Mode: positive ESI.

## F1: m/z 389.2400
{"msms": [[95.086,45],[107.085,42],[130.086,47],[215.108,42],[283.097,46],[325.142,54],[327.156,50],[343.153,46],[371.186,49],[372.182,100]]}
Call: Best ion formula, uncertain: C20H34N2NaO4+. Confidence 0.58. RT 371 s.
Structure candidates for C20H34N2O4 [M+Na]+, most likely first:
  CCCCCCC1CCC2(NC(=O)NC2=O)C1CCCCCCC(=O)O 38%
  not listed 62%
Peak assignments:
  m/z 95.086 C7H11+
  m/z 107.085 C8H11+
  m/z 130.086 C6H12NO2+

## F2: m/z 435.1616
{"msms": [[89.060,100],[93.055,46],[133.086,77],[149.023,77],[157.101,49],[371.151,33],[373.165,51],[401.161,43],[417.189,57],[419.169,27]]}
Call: Small ions: 157.101 C12H13+, 133.086 C6H13O3+, 93.055 C3H9O3+, 89.060 C4H9O2+. Commonly read as 133.086 (polyethylene glycol unit), 89.060 (polyethylene glycol unit), though other structures fit. No confident formula. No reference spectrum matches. RT 345 s.

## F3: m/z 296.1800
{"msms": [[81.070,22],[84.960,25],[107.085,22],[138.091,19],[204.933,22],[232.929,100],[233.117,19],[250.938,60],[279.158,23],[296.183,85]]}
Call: Small ions: 107.085 C8H11+, 81.070 C6H9+. No confident formula. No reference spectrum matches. RT 377 s.

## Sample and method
Source given for the study: environmental samples
Acquired on: Q Exactive
Preparation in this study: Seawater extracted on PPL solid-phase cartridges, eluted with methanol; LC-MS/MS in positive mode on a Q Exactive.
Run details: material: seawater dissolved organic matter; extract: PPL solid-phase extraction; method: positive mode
Data set: Marine DOM Hawaii K-Bay Survey
MassIVE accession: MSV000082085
